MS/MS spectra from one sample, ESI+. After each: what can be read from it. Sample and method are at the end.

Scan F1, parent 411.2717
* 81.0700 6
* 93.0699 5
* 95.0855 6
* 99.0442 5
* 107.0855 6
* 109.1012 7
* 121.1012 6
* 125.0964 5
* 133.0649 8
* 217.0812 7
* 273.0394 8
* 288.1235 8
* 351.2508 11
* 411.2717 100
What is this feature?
Mass differences fit C2H4O2 to 351.2508. Small ions: 125.0964 C8H13O+, 121.1012 C9H13+, 109.1012 C8H13+, 107.0855 C8H11+, 99.0442 C5H7O2+, 95.0855 C7H11+, 93.0699 C7H9+, 81.0700 C6H9+. No confident formula. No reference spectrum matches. Retention time: 3.6 min.

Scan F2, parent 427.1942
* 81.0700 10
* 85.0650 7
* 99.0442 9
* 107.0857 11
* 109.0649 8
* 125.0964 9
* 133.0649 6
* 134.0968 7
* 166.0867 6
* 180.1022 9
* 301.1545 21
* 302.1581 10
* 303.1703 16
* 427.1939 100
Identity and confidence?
Tentative composition C19H32NaO9+. This scan alone may not settle the call. Retention time: 3.6 min.
Assigned peaks: 427.1939 C19H32NaO9+ precursor; 133.0649 C9H9O+; 125.0964 C8H13O+; 109.0649 C7H9O+; 107.0857 C8H11+; 99.0442 C5H7O2+; 85.0650 C5H9O+; 81.0700 C6H9+

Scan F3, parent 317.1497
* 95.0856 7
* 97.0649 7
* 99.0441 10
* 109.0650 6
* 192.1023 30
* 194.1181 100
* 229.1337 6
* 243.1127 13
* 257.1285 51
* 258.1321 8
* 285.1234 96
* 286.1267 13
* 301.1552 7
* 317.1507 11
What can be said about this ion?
Likely formula C17H20N2O4 ([M+H]+, ion C17H21N2O4+). Retention time: 3.7 min.
Structure candidates for C17H20N2O4 [M+H]+, most likely first: COC(=O)C1=C(C)N(C)C(C)=C(C(=O)OC)C1c1ccccn1, p=0.07; COC(=O)C1CC2c3cccc(NC=O)c3C(=O)CC2N(C)C1, p=0.03; not listed, p=0.90
Assigned peaks: 317.1507 C17H21N2O4+ precursor; 285.1234 C16H17N2O3+ loss of CH4O; 257.1285 C15H17N2O2+ loss of C2H4O2; 243.1127 C14H15N2O2+ loss of C3H6O2; 229.1337 C14H17N2O+ loss of C3H4O3; 194.1181 C11H16NO2+; 192.1023 C11H14NO2+; 109.0650 C7H9O+; 99.0441 C5H7O2+; 97.0649 C6H9O+; 95.0856 C7H11+

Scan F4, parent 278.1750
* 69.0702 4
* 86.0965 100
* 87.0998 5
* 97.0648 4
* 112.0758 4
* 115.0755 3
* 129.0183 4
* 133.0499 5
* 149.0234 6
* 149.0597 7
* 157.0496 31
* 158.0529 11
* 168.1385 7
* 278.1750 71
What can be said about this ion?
Tentatively O=C(CCCCc1ccc(O)c(O)c1)N1CCCCC1 (C16H23NO3, [M+H]+). Likely class: Piperidines. Retention time: 3.7 min.
Structure candidates for C16H23NO3 [M+H]+, most likely first: O=C(CCCCc1ccc(O)c(O)c1)N1CCCCC1, p=0.52; not listed, p=0.48
Assigned peaks: 278.1750 C16H24NO3+ precursor; 168.1385 C10H18NO+; 149.0597 C9H9O2+; 149.0234 C8H5O3+; 112.0758 C6H10NO+; 86.0965 C5H12N+

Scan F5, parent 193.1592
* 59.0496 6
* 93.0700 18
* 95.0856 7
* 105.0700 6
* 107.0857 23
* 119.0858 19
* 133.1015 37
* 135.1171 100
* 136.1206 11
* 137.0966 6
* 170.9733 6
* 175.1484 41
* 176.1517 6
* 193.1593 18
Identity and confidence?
Likely formula C13H20O ([M+H]+, ion C13H21O+). Retention time: 3.7 min.
Structure candidates for C13H20O [M+H]+, most likely first: Ionone, CC(=O)C=CC1C(C)=CCCC1(C)C, p=0.10; 1-(3-methyl-6-prop-1-en-2-ylcyclohex-2-en-1-yl)propan-2-one, C=C(C)C1CCC(C)=CC1CC(C)=O, p=0.05; pseudoionone, CC(=O)C=CC=C(C)CCC=C(C)C, p=0.04; not listed, p=0.81
Assigned peaks: 193.1593 C13H21O+ precursor; 175.1484 C13H19+ loss of H2O; 137.0966 C9H13O+ loss of C4H8; 135.1171 C10H15+ loss of C3H6O; 133.1015 C10H13+ loss of C3H8O; 119.0858 C9H11+ loss of C4H10O; 107.0857 C8H11+ loss of C5H10O; 105.0700 C8H9+ loss of C5H12O; 95.0856 C7H11+ loss of C6H10O; 93.0700 C7H9+; 59.0496 C3H7O+

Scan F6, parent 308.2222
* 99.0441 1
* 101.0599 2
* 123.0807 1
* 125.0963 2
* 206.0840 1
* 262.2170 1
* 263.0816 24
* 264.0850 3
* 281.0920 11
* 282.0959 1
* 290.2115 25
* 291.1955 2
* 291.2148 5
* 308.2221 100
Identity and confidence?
Ion formula C18H30NO3+; adduct and structure open. Retention time: 3.5 min.

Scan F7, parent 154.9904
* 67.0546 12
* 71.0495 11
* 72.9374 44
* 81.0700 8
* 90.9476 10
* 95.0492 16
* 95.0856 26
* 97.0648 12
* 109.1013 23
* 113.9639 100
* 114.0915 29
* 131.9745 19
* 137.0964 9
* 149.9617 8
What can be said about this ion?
Reads as iron adduct ion (FeC4H7N2O+). Retention time: 3.6 min.

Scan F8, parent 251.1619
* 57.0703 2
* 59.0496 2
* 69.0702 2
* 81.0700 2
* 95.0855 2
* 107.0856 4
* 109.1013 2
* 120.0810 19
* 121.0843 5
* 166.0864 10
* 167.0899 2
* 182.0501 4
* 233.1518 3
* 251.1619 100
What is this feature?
Mass differences fit H2O to 233.1518. Small ions: 109.1013 C8H13+, 95.0855 C7H11+, 81.0700 C6H9+, 69.0702 C5H9+, 59.0496 C3H7O+, 57.0703 C4H9+. No confident formula. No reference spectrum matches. Retention time: 3.7 min.

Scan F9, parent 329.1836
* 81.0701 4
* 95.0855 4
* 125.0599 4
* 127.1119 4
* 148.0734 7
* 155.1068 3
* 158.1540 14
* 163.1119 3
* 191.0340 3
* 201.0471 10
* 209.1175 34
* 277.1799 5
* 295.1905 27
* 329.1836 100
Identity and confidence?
Tentative composition C17H26N2NaO3+. This scan alone may not settle the call. Retention time: 3.7 min.
Assigned peaks: 329.1836 C17H26N2NaO3+ precursor; 277.1799 C17H25O3+ loss of HN2Na; 209.1175 C12H17O3+; 163.1119 C11H15O+; 158.1540 C9H20NO+; 155.1068 C9H15O2+; 148.0734 C7H11NNaO+; 127.1119 C8H15O+; 125.0599 C7H9O2+; 95.0855 C7H11+; 81.0701 C6H9+

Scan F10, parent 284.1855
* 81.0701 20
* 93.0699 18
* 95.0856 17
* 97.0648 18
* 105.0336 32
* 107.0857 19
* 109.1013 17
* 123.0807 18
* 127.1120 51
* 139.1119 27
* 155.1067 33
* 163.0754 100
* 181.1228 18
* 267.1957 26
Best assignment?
Likely formula C15H22O4 ([M+NH4]+, ion C15H26NO4+). Retention time: 3.7 min.
Assigned peaks: 181.1228 C11H17O2+; 155.1067 C9H15O2+; 139.1119 C9H15O+; 127.1120 C8H15O+; 123.0807 C8H11O+; 109.1013 C8H13+; 107.0857 C8H11+; 105.0336 C7H5O+; 97.0648 C6H9O+; 95.0856 C7H11+; 93.0699 C7H9+; 81.0701 C6H9+

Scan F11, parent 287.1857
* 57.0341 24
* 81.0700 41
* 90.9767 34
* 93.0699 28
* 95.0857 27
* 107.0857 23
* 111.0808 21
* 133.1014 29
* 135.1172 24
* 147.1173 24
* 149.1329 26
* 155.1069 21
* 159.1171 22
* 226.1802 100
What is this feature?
Tentative composition C15H27O5+. This scan alone may not settle the call. Retention time: 3.8 min.
Assigned peaks: 159.1171 C12H15+; 155.1069 C9H15O2+; 149.1329 C11H17+; 147.1173 C11H15+; 135.1172 C10H15+; 133.1014 C10H13+; 111.0808 C7H11O+; 107.0857 C8H11+; 95.0857 C7H11+; 93.0699 C7H9+; 81.0700 C6H9+; 57.0341 C3H5O+

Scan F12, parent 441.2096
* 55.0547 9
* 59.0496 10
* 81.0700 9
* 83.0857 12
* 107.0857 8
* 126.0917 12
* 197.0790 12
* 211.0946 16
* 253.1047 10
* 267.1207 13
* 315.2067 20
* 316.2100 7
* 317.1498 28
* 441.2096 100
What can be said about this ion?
Ion formula C20H34NaO9+; adduct and structure open. Likely class: Glycerolipids. Retention time: 3.8 min.
Assigned peaks: 441.2096 C20H34NaO9+ precursor; 267.1207 C12H20NaO5+; 253.1047 C11H18NaO5+; 211.0946 C9H16NaO4+; 197.0790 C8H14NaO4+; 107.0857 C8H11+; 83.0857 C6H11+; 81.0700 C6H9+; 59.0496 C3H7O+; 55.0547 C4H7+

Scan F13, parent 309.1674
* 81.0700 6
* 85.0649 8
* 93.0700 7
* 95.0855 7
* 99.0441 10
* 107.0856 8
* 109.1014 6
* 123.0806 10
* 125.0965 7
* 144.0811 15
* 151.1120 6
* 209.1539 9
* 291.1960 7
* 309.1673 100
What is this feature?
Likely formula C15H26O5 ([M+Na]+, ion C15H26NaO5+). Retention time: 3.8 min.
Assigned peaks: 309.1673 C15H26NaO5+ precursor; 209.1539 C13H21O2+; 151.1120 C10H15O+; 125.0965 C8H13O+; 123.0806 C8H11O+; 109.1014 C8H13+; 107.0856 C8H11+; 99.0441 C5H7O2+; 95.0855 C7H11+; 93.0700 C7H9+; 85.0649 C5H9O+; 81.0700 C6H9+

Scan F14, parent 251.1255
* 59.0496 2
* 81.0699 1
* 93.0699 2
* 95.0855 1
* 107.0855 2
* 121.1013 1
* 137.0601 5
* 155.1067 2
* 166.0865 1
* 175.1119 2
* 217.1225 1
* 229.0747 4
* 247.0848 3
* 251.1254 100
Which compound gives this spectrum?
Small ions: 155.1067 C9H15O2+, 121.1013 C9H13+, 107.0855 C8H11+, 95.0855 C7H11+, 93.0699 C7H9+, 81.0699 C6H9+, 59.0496 C3H7O+. No confident formula. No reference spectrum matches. Retention time: 3.7 min.

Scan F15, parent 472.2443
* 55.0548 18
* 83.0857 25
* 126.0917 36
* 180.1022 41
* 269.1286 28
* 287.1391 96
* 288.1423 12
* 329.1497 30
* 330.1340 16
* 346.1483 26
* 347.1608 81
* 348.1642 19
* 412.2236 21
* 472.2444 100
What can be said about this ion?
Tentative composition C25H34N3O6+. Retention time: 3.6 min.
Assigned peaks: 472.2444 C25H34N3O6+ precursor; 412.2236 C23H30N3O4+ loss of C2H4O2; 347.1608 C18H23N2O5+; 330.1340 C18H20NO5+; 329.1497 C18H21N2O4+; 287.1391 C16H19N2O3+; 269.1286 C16H17N2O2+; 180.1022 C10H14NO2+; 126.0917 C7H12NO+; 83.0857 C6H11+; 55.0548 C4H7+

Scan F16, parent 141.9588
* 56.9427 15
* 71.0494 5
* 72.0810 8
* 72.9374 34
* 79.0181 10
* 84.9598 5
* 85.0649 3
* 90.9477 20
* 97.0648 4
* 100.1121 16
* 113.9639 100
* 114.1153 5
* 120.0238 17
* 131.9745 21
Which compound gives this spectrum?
Reads as inorganic or metal-containing ion. Retention time: 3.5 min.

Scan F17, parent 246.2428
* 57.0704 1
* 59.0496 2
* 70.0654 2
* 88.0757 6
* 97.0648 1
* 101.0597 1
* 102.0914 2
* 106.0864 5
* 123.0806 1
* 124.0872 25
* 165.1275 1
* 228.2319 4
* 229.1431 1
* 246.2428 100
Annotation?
Ion formula C14H32NO2+; adduct and structure open. Retention time: 3.7 min.

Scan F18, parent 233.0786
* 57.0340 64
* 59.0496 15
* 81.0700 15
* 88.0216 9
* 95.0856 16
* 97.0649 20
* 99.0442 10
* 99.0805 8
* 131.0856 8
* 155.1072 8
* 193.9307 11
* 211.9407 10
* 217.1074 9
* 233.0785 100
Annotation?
Likely formula C11H14O4 ([M+Na]+, ion C11H14NaO4+). Retention time: 3.5 min.
Structure candidates for C11H14O4 [M+Na]+, most likely first: Dimethyl carbate, COC(=O)C1C2C=CC(C2)C1C(=O)OC, p=0.47; not listed, p=0.53
Assigned peaks: 233.0785 C11H14NaO4+ precursor; 131.0856 C10H11+; 99.0805 C6H11O+; 99.0442 C5H7O2+; 97.0649 C6H9O+; 95.0856 C7H11+; 81.0700 C6H9+; 59.0496 C3H7O+; 57.0340 C3H5O+

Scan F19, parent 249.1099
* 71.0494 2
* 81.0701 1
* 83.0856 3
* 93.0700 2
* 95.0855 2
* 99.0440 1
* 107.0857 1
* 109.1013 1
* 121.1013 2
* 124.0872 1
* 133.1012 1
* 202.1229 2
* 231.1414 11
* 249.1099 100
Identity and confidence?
Likely formula C12H18O4 ([M+Na]+, ion C12H18NaO4+). Retention time: 3.6 min.
Assigned peaks: 249.1099 C12H18NaO4+ precursor; 133.1012 C10H13+; 121.1013 C9H13+; 109.1013 C8H13+; 107.0857 C8H11+; 99.0440 C5H7O2+; 95.0855 C7H11+; 93.0700 C7H9+; 83.0856 C6H11+; 81.0701 C6H9+; 71.0494 C4H7O+

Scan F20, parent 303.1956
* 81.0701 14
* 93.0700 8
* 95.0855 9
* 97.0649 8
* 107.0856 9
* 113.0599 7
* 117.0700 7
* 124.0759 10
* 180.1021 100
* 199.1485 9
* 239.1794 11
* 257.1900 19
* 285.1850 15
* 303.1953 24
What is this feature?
Likely formula C19H26O3 ([M+H]+, ion C19H27O3+). Some main peaks are unassigned, so the spectrum may be mixed. Retention time: 3.6 min.

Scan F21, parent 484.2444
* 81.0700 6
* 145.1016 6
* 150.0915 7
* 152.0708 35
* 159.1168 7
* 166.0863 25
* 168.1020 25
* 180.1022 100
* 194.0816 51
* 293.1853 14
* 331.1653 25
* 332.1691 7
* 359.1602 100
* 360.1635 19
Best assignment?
Likely formula C26H33N3O6 ([M+H]+, ion C26H34N3O6+). Likely class: Tetrapyrroles and derivatives. Retention time: 3.7 min.
Assigned peaks: 359.1602 C19H23N2O5+; 331.1653 C18H23N2O4+; 293.1853 C16H25N2O3+; 194.0816 C10H12NO3+; 180.1022 C10H14NO2+; 168.1020 C9H14NO2+; 166.0863 C9H12NO2+; 159.1168 C12H15+; 152.0708 C8H10NO2+; 150.0915 C9H12NO+; 145.1016 C11H13+; 81.0700 C6H9+

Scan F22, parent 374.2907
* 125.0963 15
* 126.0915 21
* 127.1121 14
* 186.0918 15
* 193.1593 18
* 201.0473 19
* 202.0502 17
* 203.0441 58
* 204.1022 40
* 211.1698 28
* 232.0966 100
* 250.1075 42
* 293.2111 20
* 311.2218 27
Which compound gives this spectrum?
Tentative composition C20H40NO5+. Retention time: 3.5 min.

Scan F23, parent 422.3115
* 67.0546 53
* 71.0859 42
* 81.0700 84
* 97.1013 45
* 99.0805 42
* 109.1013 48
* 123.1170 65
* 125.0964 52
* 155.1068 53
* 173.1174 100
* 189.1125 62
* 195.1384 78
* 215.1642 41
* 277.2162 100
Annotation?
Probably MG 18:1;O3, C21H40O7, as [M+NH4]+. Retention time: 3.8 min.
Assigned peaks: 277.2162 C18H29O2+; 215.1642 C12H23O3+; 195.1384 C12H19O2+; 189.1125 C9H17O4+; 173.1174 C9H17O3+; 155.1068 C9H15O2+; 125.0964 C8H13O+; 123.1170 C9H15+; 109.1013 C8H13+; 99.0805 C6H11O+; 97.1013 C7H13+; 81.0700 C6H9+; 71.0859 C5H11+; 67.0546 C5H7+

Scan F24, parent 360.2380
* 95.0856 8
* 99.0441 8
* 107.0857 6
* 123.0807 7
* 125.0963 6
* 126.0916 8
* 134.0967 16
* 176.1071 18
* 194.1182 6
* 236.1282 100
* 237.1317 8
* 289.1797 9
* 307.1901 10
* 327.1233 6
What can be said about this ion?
Likely formula C18H30O6 ([M+NH4]+, ion C18H34NO6+). Some main peaks are unassigned, so the spectrum may be mixed. Retention time: 3.6 min.

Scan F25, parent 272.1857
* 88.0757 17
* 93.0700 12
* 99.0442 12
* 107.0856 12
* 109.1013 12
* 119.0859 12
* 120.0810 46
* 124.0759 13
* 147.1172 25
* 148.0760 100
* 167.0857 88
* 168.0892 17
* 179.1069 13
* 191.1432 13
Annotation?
Tentative composition C14H26NO4+. Retention time: 3.5 min.
Assigned peaks: 191.1432 C13H19O+ loss of CH7NO3; 179.1069 C11H15O2+ loss of C3H11NO2; 147.1172 C11H15+; 119.0859 C9H11+; 109.1013 C8H13+; 107.0856 C8H11+; 99.0442 C5H7O2+; 93.0700 C7H9+

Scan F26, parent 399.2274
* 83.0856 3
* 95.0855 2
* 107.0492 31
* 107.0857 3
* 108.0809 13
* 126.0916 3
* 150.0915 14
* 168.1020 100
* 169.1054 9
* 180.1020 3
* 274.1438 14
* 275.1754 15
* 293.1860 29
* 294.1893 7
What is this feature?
Likely formula C23H30N2O4 ([M+H]+, ion C23H31N2O4+). Retention time: 3.8 min.
Assigned peaks: 293.1860 C16H25N2O3+; 275.1754 C16H23N2O2+; 274.1438 C16H20NO3+; 168.1020 C9H14NO2+; 150.0915 C9H12NO+; 108.0809 C7H10N+; 107.0492 C7H7O+

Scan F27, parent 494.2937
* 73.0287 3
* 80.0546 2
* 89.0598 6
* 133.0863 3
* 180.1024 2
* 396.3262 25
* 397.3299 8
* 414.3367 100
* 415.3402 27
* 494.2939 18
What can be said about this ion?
Likely formula C27H43NO5S ([M+H]+, ion C27H44NO5S+). Retention time: 3.5 min.
Assigned peaks: 494.2939 C27H44NO5S+ precursor; 414.3367 C27H44NO2+ loss of SO3; 396.3262 C27H42NO+ loss of H2O4S

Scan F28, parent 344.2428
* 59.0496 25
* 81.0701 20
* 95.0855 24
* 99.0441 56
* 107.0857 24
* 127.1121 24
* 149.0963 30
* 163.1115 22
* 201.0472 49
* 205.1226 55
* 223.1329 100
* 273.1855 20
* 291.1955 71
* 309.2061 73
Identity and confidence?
Likely formula C18H30O5 ([M+NH4]+, ion C18H34NO5+). Retention time: 3.8 min.
Assigned peaks: 309.2061 C18H29O4+ loss of H2O + NH3; 291.1955 C18H27O3+ loss of 2 H2O + NH3; 273.1855 C18H25O2+ loss of H9NO3; 163.1115 C11H15O+; 149.0963 C10H13O+; 127.1121 C8H15O+; 107.0857 C8H11+; 99.0441 C5H7O2+; 95.0855 C7H11+; 81.0701 C6H9+; 59.0496 C3H7O+

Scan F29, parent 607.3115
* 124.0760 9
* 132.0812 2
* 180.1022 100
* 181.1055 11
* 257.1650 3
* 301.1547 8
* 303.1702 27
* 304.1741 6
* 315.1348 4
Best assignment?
Tentative composition C33H43N4O7+. Likely class: Tetrapyrroles and derivatives. Retention time: 3.5 min.
Assigned peaks: 303.1702 C17H23N2O3+; 301.1547 C17H21N2O3+; 180.1022 C10H14NO2+; 124.0760 C7H10NO+
